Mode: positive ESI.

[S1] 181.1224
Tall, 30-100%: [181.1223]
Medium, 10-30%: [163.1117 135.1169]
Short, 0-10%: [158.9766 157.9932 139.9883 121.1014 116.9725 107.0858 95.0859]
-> Likely Dihydroactinidiolide, CC1(C)CCCC2(C)OC(=O)C=C12 (C11H16O2, [M+H]+). Estimated probability 0.83. Eluted at 7.3 min.
Candidates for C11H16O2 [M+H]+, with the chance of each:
  Dihydroactinidiolide, CC1(C)CCCC2(C)OC(=O)C=C12 (0.83)
  something else (0.17)
Peak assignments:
  181.1223: C11H17O2+ (precursor)
  163.1117: C11H15O+ (loss of H2O)
  135.1169: C10H15+ (loss of CH2O2)
  121.1014: C9H13+ (loss of C2H4O2)
  107.0858: C8H11+ (loss of C3H6O2)
  95.0859: C7H11+ (loss of C4H6O2)

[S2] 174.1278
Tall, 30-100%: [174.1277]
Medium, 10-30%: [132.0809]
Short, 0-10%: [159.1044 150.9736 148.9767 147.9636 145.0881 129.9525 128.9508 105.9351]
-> C12H16N+; most likely C12H15N as [M+H]+. No structure assigned. A better scan would help confirm this. Estimated probability 0.90. Eluted at 7.3 min.
Candidates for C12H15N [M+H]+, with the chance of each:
  2,2,4-Trimethyl-1,2-dihydroquinoline, CC1=CC(C)(C)Nc2ccccc21 (0.35)
  something else (0.65)
Peak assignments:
  174.1277: C12H16N+ (precursor)
  159.1044: C11H13N+•
  145.0881: C10H11N+•
  132.0809: C9H10N+ (loss of C3H6)

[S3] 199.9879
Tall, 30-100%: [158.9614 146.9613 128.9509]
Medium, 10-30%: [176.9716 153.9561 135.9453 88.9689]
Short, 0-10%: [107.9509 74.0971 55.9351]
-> Likely inorganic or metal-containing ion. Estimated probability 0.80. Eluted at 7.3 min.

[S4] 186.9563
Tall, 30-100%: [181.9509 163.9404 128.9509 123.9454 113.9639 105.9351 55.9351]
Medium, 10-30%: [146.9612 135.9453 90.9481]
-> Likely inorganic or metal-containing ion. Estimated probability 0.80. Eluted at 7.4 min.

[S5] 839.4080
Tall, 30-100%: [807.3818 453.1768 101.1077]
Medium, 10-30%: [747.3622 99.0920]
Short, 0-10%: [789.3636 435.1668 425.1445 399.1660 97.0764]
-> [M+H]+ of C43H58N4O13; a weak lead is COC1C=COC2(C)Oc3c(C)c(O)c4c(O)c(c(C=NN5CCN(C)CC5)c(O)c4c3C2=O)NC(=O)C2(C)OC2C=CC(C)C(O)C(C)C(O)C(C)C(OC(C)=O)C1C or something close to it. Estimated probability 0.52. Eluted at 7.4 min.
Candidates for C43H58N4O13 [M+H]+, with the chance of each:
  COC1C=COC2(C)Oc3c(C)c(O)c4c(O)c(c(C=NN5CCN(C)CC5)c(O)c4c3C2=O)NC(=O)C2(C)OC2C=CC(C)C(O)C(C)C(O)C(C)C(OC(C)=O)C1C (0.12)
  COC1C=COC2(C)Oc3c(C)c(O)c4c(O)c(c(C=NN5CCN(C)CC5)c(O)c4c3C2=O)NC(=O)C(C)=CC=CC(CO)C(O)C(C)C(O)C(C)C(OC(C)=O)C1C (0.06)
  COC1C=COC2(C)Oc3c(C)c(O)c4c(O)c(c(C=NN5CCN(C)CC5)c(O)c4c3C2=O)NC(=O)C(C)=CC=CC(C)(O)C(O)C(C)C(O)C(C)C(OC(C)=O)C1C (0.04)
  something else (0.78)
Peak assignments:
  807.3818: C42H55N4O12+ (loss of CH4O)
  435.1668: C23H23N4O5+
  101.1077: C5H13N2+
  99.0920: C5H11N2+
  97.0764: C5H9N2+

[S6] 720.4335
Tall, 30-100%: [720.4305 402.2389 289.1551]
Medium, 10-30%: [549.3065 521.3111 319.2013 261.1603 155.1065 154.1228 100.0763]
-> [M+H]+ of C40H57N5O7; a weak lead is Carfilzomib, CC(C)CC(NC(=O)C(CCc1ccccc1)NC(=O)CN1CCOCC1)C(=O)NC(Cc1ccccc1)C(=O)NC(CC(C)C)C(=O)C1(C)CO1 or something close to it. Estimated probability 0.70. Eluted at 7.4 min.
Candidates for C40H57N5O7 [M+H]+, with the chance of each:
  Carfilzomib, CC(C)CC(NC(=O)C(CCc1ccccc1)NC(=O)CN1CCOCC1)C(=O)NC(Cc1ccccc1)C(=O)NC(CC(C)C)C(=O)C1(C)CO1 (0.70)
  something else (0.30)
Peak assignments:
  720.4305: C40H58N5O7+ (precursor)
  549.3065: C31H41N4O5+
  521.3111: C27H43N3O7+•
  402.2389: C22H32N3O4+
  319.2013: C18H27N2O3+
  289.1551: C16H21N2O3+
  261.1603: C15H21N2O2+
  155.1065: C9H15O2+
  154.1228: C9H16NO+
  100.0763: C5H10NO+

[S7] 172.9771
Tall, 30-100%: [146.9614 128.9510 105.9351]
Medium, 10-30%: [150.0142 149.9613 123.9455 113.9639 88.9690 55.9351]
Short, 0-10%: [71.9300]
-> Likely inorganic or metal-containing ion. Estimated probability 0.80. Eluted at 7.4 min.

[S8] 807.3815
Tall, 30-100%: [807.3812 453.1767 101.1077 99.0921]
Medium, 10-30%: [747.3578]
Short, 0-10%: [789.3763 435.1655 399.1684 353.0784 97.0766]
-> C42H55N4O12+; most likely C42H54N4O12 as [M+H]+. No structure assigned. Estimated probability 0.80. Eluted at 7.4 min.
Candidates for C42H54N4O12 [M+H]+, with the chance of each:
  CC(=O)OC1C(C)C(O)C=COC2(C)Oc3c(C)c(O)c4c(c3C2=O)C(=O)C(C=NN2CCN(C)CC2)=C(NC(=O)C(C)=CC=CC(C)C(O)C(C)C(O)C1C)C4=O (in silico) (0.11)
  something else (0.89)
Peak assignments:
  807.3812: C42H55N4O12+ (precursor)
  101.1077: C5H13N2+
  99.0921: C5H11N2+
  97.0766: C5H9N2+

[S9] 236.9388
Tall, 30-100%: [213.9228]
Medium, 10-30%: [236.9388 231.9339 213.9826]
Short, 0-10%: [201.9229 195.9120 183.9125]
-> Likely inorganic or metal-containing ion. Estimated probability 0.80. Eluted at 7.4 min.

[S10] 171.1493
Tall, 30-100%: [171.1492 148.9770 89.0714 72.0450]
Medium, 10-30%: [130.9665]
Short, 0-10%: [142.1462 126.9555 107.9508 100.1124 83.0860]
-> Tentatively 3-Cyclohexyl-1,1-dimethylurea, CN(C)C(=O)NC1CCCCC1 (C9H18N2O, [M+H]+). Estimated probability 0.58. Eluted at 7.4 min.
Candidates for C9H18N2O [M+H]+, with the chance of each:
  3-Cyclohexyl-1,1-dimethylurea, CN(C)C(=O)NC1CCCCC1 (0.58)
  something else (0.42)
Peak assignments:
  171.1492: C9H19N2O+ (precursor)
  100.1124: C6H14N+ (loss of C3H5NO)
  89.0714: C3H9N2O+ (loss of C6H10)
  83.0860: C6H11+ (loss of C3H8N2O)
  72.0450: C3H6NO+ (loss of C6H13N)

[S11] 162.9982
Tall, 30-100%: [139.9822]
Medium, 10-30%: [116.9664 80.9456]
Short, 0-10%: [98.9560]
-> Likely inorganic or metal-containing ion. Estimated probability 0.80. Eluted at 7.4 min.

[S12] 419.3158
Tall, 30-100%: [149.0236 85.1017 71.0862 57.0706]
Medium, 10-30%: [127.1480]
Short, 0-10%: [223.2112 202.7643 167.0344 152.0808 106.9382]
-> C26H43O4+; most likely C26H42O4 as [M+H]+. No structure assigned. Estimated probability 0.96. Eluted at 7.4 min.
Candidates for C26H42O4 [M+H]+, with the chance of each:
  Diisononyl phthalate, CC(C)CCCCCCOC(=O)c1ccccc1C(=O)OCCCCCCC(C)C (0.30)
  Bis(3,5,5-trimethylhexyl) phthalate, CC(CCOC(=O)c1ccccc1C(=O)OCCC(C)CC(C)(C)C)CC(C)(C)C (0.05)
  bis(2,4-dimethylheptyl) benzene-1,2-dicarboxylate, CCCC(C)CC(C)COC(=O)c1ccccc1C(=O)OCC(C)CC(C)CCC (0.03)
  something else (0.62)
Peak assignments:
  167.0344: C8H7O4+
  149.0236: C8H5O3+
  127.1480: C9H19+
  85.1017: C6H13+
  71.0862: C5H11+
  57.0706: C4H9+

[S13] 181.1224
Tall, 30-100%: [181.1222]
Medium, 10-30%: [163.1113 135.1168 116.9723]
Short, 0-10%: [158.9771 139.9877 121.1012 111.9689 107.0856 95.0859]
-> Likely Dihydroactinidiolide, CC1(C)CCCC2(C)OC(=O)C=C12 (C11H16O2, [M+H]+). Class: Benzofurans. Estimated probability 0.83. Eluted at 7.4 min.
Candidates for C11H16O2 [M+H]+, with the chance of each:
  Dihydroactinidiolide, CC1(C)CCCC2(C)OC(=O)C=C12 (0.83)
  something else (0.17)
Peak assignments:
  181.1222: C11H17O2+ (precursor)
  163.1113: C11H15O+ (loss of H2O)
  135.1168: C10H15+ (loss of CH2O2)
  121.1012: C9H13+ (loss of C2H4O2)
  107.0856: C8H11+ (loss of C3H6O2)
  95.0859: C7H11+ (loss of C4H6O2)

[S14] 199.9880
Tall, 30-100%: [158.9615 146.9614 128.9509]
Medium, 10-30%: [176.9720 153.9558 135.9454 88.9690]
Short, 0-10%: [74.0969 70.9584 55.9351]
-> Likely inorganic or metal-containing ion. Estimated probability 0.80. Eluted at 7.4 min.

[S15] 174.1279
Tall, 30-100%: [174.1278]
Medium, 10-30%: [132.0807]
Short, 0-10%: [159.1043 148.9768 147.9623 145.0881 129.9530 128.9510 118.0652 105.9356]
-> C12H16N+; most likely C12H15N as [M+H]+. No structure assigned. A better scan would help confirm this. Estimated probability 0.87. Eluted at 7.5 min.
Candidates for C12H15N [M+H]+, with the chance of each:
  2,2,4-Trimethyl-1,2-dihydroquinoline, CC1=CC(C)(C)Nc2ccccc21 (0.35)
  something else (0.65)
Peak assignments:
  174.1278: C12H16N+ (precursor)
  159.1043: C11H13N+•
  145.0881: C10H11N+•
  132.0807: C9H10N+ (loss of C3H6)
  118.0652: C8H8N+ (loss of C4H8)

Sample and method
Mass spectrometer: Q Exactive HF
Preparation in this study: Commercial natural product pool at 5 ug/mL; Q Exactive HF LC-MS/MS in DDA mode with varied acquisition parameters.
Dose: 5 ug/mL
Method: DDA, NCE 20
Material: commercial natural products pool
Title: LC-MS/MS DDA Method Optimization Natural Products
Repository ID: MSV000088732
